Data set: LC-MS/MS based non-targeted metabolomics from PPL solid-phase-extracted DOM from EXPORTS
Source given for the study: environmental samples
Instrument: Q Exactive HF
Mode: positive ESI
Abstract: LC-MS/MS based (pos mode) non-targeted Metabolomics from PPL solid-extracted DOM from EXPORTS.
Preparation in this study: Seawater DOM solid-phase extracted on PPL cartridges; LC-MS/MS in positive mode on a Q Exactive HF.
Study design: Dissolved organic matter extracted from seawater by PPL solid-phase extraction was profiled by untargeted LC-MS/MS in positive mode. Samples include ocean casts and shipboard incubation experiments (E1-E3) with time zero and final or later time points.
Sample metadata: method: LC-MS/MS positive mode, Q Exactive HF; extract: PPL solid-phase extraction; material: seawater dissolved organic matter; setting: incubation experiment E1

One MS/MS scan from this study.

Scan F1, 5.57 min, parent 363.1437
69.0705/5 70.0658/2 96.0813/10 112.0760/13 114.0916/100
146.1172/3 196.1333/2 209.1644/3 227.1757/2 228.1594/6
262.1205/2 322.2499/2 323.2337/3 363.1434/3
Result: Ion formula C19H23O7+; adduct and structure open. Another ion of the same compound would help confirm this. Some main peaks are unassigned, so the spectrum may be mixed.
